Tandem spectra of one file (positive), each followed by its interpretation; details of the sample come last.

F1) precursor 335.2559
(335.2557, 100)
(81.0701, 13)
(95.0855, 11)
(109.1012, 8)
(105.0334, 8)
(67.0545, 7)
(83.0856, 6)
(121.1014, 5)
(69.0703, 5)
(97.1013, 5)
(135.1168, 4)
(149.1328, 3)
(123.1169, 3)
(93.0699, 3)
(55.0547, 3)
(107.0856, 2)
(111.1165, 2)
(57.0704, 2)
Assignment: Ion formula probably C19H36NaO3+. Confidence 0.64. Retention time: 462 s.
Fragment ions: 335.2557 C19H36NaO3+ precursor | 149.1328 C11H17+ | 111.1165 C8H15+ | 109.1012 C8H13+ | 107.0856 C8H11+ | 97.1013 C7H13+ | 95.0855 C7H11+ | 93.0699 C7H9+ | 83.0856 C6H11+ | 81.0701 C6H9+ | 69.0703 C5H9+ | 67.0545 C5H7+ | 57.0704 C4H9+ | 55.0547 C4H7+

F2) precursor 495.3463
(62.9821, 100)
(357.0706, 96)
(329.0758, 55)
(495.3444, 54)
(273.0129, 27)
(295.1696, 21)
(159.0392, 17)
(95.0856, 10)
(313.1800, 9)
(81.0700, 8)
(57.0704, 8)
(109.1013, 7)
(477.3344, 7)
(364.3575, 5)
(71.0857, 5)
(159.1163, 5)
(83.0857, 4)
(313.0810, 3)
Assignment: Ion formula probably C32H47O4+. This scan alone may not settle the call. Some main peaks are unassigned, so the spectrum may be mixed. Retention time: 464 s.

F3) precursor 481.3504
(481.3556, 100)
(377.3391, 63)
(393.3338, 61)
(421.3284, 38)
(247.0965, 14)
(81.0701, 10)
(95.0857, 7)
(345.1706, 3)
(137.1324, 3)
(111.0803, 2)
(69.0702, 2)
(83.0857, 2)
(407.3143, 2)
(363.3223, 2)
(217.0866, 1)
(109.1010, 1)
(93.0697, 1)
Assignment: Precursor loses C2H4O2 to 421.3284. Small ions: 137.1324 C10H17+, 95.0857 C7H11+, 81.0701 C6H9+. No confident formula. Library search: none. Retention time: 465 s.

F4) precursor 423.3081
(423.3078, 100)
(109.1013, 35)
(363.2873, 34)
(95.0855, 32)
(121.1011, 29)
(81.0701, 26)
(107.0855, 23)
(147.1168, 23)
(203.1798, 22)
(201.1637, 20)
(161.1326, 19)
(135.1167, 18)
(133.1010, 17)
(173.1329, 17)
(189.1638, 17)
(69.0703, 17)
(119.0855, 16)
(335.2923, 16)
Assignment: Precursor loses C2H4O2 to 363.2873. Small ions: 173.1329 C13H17+, 161.1326 C12H17+, 147.1168 C11H15+, 119.0855 C9H11+, 109.1013 C8H13+, 107.0855 C8H11+, 95.0855 C7H11+, 81.0701 C6H9+, 69.0703 C5H9+. Candidate ion formulas, none certain: C23H44NaO5+ (100% of fragment height). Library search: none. Retention time: 468 s.

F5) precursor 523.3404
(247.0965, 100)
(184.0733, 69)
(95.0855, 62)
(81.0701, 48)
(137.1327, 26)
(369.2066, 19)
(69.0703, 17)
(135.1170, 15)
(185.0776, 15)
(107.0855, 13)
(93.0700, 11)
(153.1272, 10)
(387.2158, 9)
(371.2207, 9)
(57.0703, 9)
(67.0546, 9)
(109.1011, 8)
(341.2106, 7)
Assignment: Small ions: 153.1272 C10H17O+, 137.1327 C10H17+, 109.1011 C8H13+, 107.0855 C8H11+, 95.0855 C7H11+, 93.0700 C7H9+, 81.0701 C6H9+, 69.0703 C5H9+, 67.0546 C5H7+, 57.0703 C4H9+. Candidate ion formulas, none certain: C33H47O5+ (93% of fragment height). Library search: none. Retention time: 469 s.

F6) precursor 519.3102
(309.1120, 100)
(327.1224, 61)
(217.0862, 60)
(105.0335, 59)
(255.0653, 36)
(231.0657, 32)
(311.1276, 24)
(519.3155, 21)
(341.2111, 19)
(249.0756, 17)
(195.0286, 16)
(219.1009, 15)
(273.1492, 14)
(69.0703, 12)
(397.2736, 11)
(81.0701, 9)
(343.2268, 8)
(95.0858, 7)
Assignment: Ion formula probably C33H43O5+. This ion alone may not settle the call. Confidence 0.90. Retention time: 470 s.
Fragment ions: 519.3155 C33H43O5+ precursor | 397.2736 C26H37O3+ | 343.2268 C22H31O3+ | 341.2111 C22H29O3+ | 327.1224 C19H19O5+ | 311.1276 C19H19O4+ | 309.1120 C19H17O4+ | 273.1492 C17H21O3+ | 255.0653 C15H11O4+ | 249.0756 C13H13O5+ | 231.0657 C13H11O4+ | 219.1009 C13H15O3+ | 217.0862 C13H13O3+ | 195.0286 C9H7O5+ | 105.0335 C7H5O+ | 95.0858 C7H11+ | 81.0701 C6H9+ | 69.0703 C5H9+

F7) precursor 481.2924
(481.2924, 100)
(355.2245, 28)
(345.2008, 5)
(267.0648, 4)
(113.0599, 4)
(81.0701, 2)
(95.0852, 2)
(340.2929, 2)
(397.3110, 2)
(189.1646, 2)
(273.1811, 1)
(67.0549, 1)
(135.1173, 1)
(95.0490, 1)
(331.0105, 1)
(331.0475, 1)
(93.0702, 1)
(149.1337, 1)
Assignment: C28H42NaO5+; most likely C28H42O5 as [M+Na]+. No structure assigned. This scan alone may not settle the call. Confidence 0.87. Retention time: 470 s.
Fragment ions: 481.2924 C28H42NaO5+ precursor | 397.3110 C27H41O2+ (loss of CHNaO3) | 355.2245 C21H32NaO3+ | 189.1646 C14H21+ | 113.0599 C6H9O2+ | 95.0852 C7H11+ | 95.0490 C6H7O+ | 81.0701 C6H9+ | 67.0549 C5H7+

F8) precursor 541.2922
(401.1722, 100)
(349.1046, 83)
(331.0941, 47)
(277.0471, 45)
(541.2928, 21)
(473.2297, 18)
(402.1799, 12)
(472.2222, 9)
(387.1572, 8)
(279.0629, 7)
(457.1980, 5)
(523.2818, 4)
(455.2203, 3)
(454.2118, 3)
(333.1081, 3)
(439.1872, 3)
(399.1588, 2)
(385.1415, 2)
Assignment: C33H42NaO5+; most likely C33H42O5 as [M+Na]+. No structure assigned. This ion alone may not settle the call. Confidence 0.75. Retention time: 471 s.
Fragment ions: 541.2928 C33H42NaO5+ precursor | 473.2297 C28H34NaO5+ (loss of C5H8) | 457.1980 C27H30NaO5+ (loss of C6H12) | 402.1799 C24H27NaO4+• | 401.1722 C24H26NaO4+ | 387.1572 C23H24NaO4+ | 349.1046 C19H18NaO5+ | 331.0941 C19H16NaO4+ | 279.0629 C15H12NaO4+ | 277.0471 C15H10NaO4+

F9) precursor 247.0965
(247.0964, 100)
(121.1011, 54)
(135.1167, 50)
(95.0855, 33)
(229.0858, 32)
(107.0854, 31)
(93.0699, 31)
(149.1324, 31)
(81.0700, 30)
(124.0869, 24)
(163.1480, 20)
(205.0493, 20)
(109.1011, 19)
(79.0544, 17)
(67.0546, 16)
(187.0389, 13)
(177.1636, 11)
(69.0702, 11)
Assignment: The ion is C14H15O4+. Confidence 0.99. Retention time: 475 s.
Fragment ions: 247.0964 C14H15O4+ precursor | 229.0858 C14H13O3+ (loss of H2O) | 205.0493 C11H9O4+ (loss of C3H6) | 187.0389 C11H7O3+ (loss of C3H8O) | 107.0854 C8H11+ | 95.0855 C7H11+ | 93.0699 C7H9+ | 81.0700 C6H9+ | 79.0544 C6H7+ | 69.0702 C5H9+ | 67.0546 C5H7+

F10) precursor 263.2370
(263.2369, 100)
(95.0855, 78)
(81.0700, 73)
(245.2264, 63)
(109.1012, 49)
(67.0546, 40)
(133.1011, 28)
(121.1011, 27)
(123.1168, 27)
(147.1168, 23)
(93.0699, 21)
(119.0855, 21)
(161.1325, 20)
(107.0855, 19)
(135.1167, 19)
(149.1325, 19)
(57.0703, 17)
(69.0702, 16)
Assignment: The ion is C18H31O+. Likely class: Fatty Acyls. Confidence 1.00. Retention time: 476 s.
Fragment ions: 263.2369 C18H31O+ precursor | 245.2264 C18H29+ (loss of H2O) | 161.1325 C12H17+ | 149.1325 C11H17+ | 147.1168 C11H15+ | 119.0855 C9H11+ | 109.1012 C8H13+ | 107.0855 C8H11+ | 95.0855 C7H11+ | 93.0699 C7H9+ | 81.0700 C6H9+ | 69.0702 C5H9+ | 67.0546 C5H7+ | 57.0703 C4H9+

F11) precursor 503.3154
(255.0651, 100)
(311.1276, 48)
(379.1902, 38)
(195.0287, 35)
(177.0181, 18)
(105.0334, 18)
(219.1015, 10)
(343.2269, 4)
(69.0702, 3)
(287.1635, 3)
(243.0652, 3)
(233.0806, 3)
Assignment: Ion formula probably C33H43O4+. Confidence 0.83. Retention time: 476 s.
Fragment ions: 379.1902 C24H27O4+ | 343.2269 C22H31O3+ | 311.1276 C19H19O4+ | 255.0651 C15H11O4+ | 219.1015 C13H15O3+ | 177.0181 C9H5O4+ | 105.0334 C7H5O+

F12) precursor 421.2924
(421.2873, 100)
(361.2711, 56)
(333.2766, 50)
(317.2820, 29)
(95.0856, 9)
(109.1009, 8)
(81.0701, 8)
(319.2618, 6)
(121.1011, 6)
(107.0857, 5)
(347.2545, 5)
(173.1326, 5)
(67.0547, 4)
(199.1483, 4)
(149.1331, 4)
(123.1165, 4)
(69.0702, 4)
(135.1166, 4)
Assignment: Precursor loses C2H4O2 to 361.2711. Small ions: 173.1326 C13H17+, 109.1009 C8H13+, 107.0857 C8H11+, 95.0856 C7H11+, 81.0701 C6H9+, 69.0702 C5H9+, 67.0547 C5H7+. No confident formula. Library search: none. Retention time: 477 s.

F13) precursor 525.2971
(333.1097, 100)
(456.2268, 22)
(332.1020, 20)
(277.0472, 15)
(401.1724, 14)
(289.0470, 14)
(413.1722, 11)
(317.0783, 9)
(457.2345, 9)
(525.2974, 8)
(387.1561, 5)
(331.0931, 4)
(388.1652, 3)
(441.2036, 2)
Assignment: C33H42NaO4+; most likely C33H42O4 as [M+Na]+. No structure assigned. Confidence 0.86. Retention time: 478 s.
Candidates for C33H42O4 [M+Na]+, with the chance of each: Nemorosone, CC(C)=CCC1=C(O)C2(CC=C(C)C)CC(CC=C(C)C)C(C)(C)C(C(=O)c3ccccc3)(C1=O)C2=O: 0.07 | 7-epiclusianone, CC(C)=CCC1CC2(CC=C(C)C)C(=O)C(C(=O)c3ccccc3)=C(O)C(CC=C(C)C)(C2=O)C1(C)C: 0.04 | other: 0.89
Fragment ions: 525.2974 C33H42NaO4+ precursor | 457.2345 C28H34NaO4+ (loss of C5H8) | 456.2268 C28H33NaO4+• | 413.1722 C25H26NaO4+ | 401.1724 C24H26NaO4+ | 387.1561 C23H24NaO4+ | 333.1097 C19H18NaO4+ | 332.1020 C19H17NaO4+• | 331.0931 C19H16NaO4+ | 317.0783 C18H14NaO4+ | 289.0470 C16H10NaO4+ | 277.0472 C15H10NaO4+

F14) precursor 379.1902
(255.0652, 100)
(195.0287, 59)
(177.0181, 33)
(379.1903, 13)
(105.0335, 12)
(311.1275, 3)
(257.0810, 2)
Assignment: Ion formula probably C24H27O4+. Confidence 0.51. Retention time: 479 s.
Fragment ions: 379.1903 C24H27O4+ precursor | 255.0652 C15H11O4+ | 177.0181 C9H5O4+ | 105.0335 C7H5O+

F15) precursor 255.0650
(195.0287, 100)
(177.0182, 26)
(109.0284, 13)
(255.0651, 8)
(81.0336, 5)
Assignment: Precursor loses C6H6 to 177.0182. Small ions: 109.0284 C6H5O2+, 81.0336 C5H5O+. No confident formula. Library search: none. Retention time: 479 s.

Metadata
Source given for the study: environmental samples
Acquired on: Q Exactive
Run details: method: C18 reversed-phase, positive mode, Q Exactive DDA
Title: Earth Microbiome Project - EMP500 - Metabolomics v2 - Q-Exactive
